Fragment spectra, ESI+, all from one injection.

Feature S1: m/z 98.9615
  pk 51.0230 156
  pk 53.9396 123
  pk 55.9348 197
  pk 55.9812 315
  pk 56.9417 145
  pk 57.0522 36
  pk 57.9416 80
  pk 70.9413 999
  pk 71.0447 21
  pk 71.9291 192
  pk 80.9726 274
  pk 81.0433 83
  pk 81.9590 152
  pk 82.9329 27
Likely inorganic or metal-containing ion.

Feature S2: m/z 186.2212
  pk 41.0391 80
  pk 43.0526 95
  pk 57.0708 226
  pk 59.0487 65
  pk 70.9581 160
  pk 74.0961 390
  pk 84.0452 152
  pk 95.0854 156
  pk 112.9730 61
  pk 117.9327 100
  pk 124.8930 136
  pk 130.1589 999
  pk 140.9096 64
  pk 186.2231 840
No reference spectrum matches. Formula candidates: C12H28N+ (score 0.62, explains 36%). The first would be C12H27N as [M+H]+. If C12H28N+: main product ions: 130.1589 C8H20N+, 74.0961 C4H12N+, 41.0391 C3H5+. Precursor loses C4H8 to 130.1589.

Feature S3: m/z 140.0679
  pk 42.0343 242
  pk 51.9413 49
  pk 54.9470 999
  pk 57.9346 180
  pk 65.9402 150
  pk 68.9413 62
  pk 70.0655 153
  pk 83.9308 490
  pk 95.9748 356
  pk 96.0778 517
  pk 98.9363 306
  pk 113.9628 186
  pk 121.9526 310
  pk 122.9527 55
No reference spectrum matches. Formula: undetermined. Precursor loses CO2 to 96.0778. Fragments with one fitting formula: 70.0655 C4H8N+, 42.0343 C2H4N+. Commonly read as 70.0655 (proline immonium), though other structures fit.

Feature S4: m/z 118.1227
  pk 44.0500 293 [C2H6N+ (C4H10O lost)]
  pk 45.0343 322 [C2H5O+ (C4H11N lost)]
  pk 55.0536 29
  pk 55.9345 88
  pk 58.0655 699 [C3H8N+ (C3H8O lost)]
  pk 59.0734 999
  pk 67.9346 38
  pk 71.9294 145
  pk 72.0815 327 [C4H10N+ (C2H6O lost)]
  pk 72.9366 232
  pk 73.9388 60
  pk 74.0964 94 [C4H12N+ (C2H4O lost)]
  pk 100.1119 233 [C6H14N+ (H2O lost)]
  pk 118.1208 99
Tentatively N,N-Diethylethanolamine, CCN(CC)CCO (C6H15NO, [M+H]+). The call may need more than this one scan.
Chance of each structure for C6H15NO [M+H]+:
  55% N,N-Diethylethanolamine, CCN(CC)CCO
  45% not listed

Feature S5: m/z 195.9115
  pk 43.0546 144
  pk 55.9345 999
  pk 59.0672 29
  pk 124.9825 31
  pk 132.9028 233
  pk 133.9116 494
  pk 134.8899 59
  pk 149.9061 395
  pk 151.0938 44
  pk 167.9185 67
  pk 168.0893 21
Likely inorganic or metal-containing ion.

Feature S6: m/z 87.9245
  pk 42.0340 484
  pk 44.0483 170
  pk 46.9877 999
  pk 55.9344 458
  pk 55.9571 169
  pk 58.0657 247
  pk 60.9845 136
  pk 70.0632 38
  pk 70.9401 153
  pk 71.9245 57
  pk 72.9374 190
Likely inorganic or metal-containing ion.

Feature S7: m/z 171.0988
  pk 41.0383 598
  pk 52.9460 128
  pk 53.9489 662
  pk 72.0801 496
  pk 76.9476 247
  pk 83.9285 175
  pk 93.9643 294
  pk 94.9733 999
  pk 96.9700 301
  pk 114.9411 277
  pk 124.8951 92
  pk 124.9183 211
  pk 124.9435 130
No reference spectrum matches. Formula: undetermined.

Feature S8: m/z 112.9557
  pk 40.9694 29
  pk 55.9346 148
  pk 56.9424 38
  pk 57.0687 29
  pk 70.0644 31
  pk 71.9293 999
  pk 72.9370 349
Likely inorganic or metal-containing ion.

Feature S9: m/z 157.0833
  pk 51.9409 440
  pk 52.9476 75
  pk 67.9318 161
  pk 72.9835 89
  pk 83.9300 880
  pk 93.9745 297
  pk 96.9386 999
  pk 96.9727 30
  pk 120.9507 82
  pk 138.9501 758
Likely inorganic or metal-containing ion.

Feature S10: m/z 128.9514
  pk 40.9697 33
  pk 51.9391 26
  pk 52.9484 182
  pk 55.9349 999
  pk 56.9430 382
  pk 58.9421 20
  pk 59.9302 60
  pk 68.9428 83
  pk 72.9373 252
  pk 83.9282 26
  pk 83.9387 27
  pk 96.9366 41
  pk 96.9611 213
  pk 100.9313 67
Likely inorganic or metal-containing ion.

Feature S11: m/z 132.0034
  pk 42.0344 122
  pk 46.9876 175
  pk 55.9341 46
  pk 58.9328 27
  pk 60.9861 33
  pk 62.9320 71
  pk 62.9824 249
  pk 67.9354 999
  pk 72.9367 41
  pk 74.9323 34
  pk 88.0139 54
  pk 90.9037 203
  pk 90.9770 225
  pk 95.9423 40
Likely inorganic or metal-containing ion.

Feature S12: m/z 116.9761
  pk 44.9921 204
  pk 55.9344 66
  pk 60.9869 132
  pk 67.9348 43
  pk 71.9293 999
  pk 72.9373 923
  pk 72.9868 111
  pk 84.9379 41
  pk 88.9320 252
Likely inorganic or metal-containing ion.

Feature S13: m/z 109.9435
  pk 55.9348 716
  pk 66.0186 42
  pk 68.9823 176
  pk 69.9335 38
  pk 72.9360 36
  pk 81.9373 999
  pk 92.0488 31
Likely inorganic or metal-containing ion.

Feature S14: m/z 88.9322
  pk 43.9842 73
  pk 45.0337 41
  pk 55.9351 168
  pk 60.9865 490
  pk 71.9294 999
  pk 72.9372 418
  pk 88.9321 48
Likely inorganic or metal-containing ion.

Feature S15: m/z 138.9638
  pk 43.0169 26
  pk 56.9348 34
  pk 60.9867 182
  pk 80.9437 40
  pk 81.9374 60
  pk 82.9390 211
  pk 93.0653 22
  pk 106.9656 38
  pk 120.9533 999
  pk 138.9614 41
Likely inorganic or metal-containing ion.

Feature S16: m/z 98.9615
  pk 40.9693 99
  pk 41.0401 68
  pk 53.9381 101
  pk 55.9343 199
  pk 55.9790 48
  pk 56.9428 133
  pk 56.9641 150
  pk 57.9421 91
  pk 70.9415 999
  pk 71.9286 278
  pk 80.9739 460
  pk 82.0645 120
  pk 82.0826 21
Likely inorganic or metal-containing ion.

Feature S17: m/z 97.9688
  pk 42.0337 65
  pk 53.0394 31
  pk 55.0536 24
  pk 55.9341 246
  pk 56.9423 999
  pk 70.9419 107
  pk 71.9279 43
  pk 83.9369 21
Likely inorganic or metal-containing ion.

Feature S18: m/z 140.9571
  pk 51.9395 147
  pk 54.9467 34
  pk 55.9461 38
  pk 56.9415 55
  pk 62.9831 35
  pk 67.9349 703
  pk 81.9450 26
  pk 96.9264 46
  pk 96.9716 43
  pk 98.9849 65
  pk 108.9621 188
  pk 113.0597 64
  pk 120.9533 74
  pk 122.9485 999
Likely inorganic or metal-containing ion.

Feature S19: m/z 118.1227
  pk 44.0498 336 [C2H6N+ (C4H10O lost)]
  pk 45.0335 103 [C2H5O+ (C4H11N lost)]
  pk 46.0655 76 [C2H8N+ (C4H8O lost)]
  pk 58.0655 702 [C3H8N+ (C3H8O lost)]
  pk 59.0734 999
  pk 67.9355 103
  pk 68.9435 57
  pk 71.9291 169
  pk 72.0809 299 [C4H10N+ (C2H6O lost)]
  pk 72.9372 411
  pk 74.0966 157 [C4H12N+ (C2H4O lost)]
  pk 89.9335 73
  pk 100.1124 215 [C6H14N+ (H2O lost)]
  pk 118.1233 185 [C6H16NO+ precursor]
Likely N,N-Diethylethanolamine, CCN(CC)CCO (C6H15NO, [M+H]+). Likely class: Organonitrogen compounds.
Chance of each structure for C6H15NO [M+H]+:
  83% N,N-Diethylethanolamine, CCN(CC)CCO
  17% not listed

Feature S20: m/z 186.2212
  pk 41.0391 460 [C3H5+]
  pk 43.0546 73 [C3H7+]
  pk 55.9346 71
  pk 57.0706 999 [C4H9+]
  pk 68.9818 84
  pk 72.0814 247 [C4H10N+]
  pk 74.0969 525 [C4H12N+]
  pk 86.9534 83
  pk 96.9601 83
  pk 97.9682 132
  pk 124.8940 79
  pk 130.1593 297 [C8H20N+ (C4H8 lost)]
  pk 140.9095 177
  pk 186.2205 751 [C12H28N+ precursor]
Best ion formula, uncertain: C12H28N+. The call may need more than this one scan.

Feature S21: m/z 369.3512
  pk 57.0702 248 [C4H9+]
  pk 71.0846 146 [C5H11+]
  pk 81.0698 229 [C6H9+]
  pk 95.0848 307 [C7H11+]
  pk 111.1158 150 [C8H15+]
  pk 121.1005 161 [C9H13+]
  pk 133.1001 238 [C10H13+]
  pk 135.1166 368 [C10H15+]
  pk 147.1159 492 [C11H15+]
  pk 149.1321 175 [C11H17+]
  pk 159.1160 145 [C12H15+]
  pk 161.1316 273 [C12H17+]
  pk 175.1475 270 [C13H19+]
  pk 369.3513 999 [C27H45+ precursor]
Best ion formula, uncertain: C27H45+.

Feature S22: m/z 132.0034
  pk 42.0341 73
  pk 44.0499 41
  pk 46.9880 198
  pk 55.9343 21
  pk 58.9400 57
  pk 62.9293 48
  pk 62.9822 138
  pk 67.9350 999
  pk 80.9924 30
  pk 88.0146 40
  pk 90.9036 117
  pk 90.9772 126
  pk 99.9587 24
Likely inorganic or metal-containing ion.

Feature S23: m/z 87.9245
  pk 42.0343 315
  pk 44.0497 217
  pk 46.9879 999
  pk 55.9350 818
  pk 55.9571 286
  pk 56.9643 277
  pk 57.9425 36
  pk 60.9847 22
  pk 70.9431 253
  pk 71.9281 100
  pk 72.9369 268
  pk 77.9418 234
Likely inorganic or metal-containing ion.

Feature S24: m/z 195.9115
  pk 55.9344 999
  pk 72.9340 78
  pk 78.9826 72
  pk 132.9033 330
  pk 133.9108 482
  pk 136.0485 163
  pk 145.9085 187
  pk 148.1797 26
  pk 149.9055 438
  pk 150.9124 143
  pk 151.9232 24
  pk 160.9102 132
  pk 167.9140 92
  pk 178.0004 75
Likely inorganic or metal-containing ion.

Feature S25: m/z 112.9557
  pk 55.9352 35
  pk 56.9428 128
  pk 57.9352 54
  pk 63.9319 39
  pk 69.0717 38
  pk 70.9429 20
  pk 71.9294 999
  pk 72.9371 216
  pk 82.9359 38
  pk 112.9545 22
Likely inorganic or metal-containing ion.

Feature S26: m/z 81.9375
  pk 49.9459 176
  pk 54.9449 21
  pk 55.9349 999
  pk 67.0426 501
Likely inorganic or metal-containing ion.

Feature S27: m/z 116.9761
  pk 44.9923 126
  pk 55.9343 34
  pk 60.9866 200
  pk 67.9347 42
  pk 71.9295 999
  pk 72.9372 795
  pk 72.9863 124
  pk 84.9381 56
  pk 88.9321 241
Likely inorganic or metal-containing ion.

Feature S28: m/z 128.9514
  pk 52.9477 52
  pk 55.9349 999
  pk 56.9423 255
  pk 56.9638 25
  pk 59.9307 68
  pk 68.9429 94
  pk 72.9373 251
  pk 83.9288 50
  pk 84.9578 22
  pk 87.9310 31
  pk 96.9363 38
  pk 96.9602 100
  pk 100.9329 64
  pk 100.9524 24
Likely inorganic or metal-containing ion.

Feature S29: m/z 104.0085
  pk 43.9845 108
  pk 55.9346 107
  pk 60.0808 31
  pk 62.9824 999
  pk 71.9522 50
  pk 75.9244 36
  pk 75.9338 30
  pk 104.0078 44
Likely inorganic or metal-containing ion.

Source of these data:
Organism: Homo sapiens
MS platform: 6545 Q-TOF LC/MS
Title: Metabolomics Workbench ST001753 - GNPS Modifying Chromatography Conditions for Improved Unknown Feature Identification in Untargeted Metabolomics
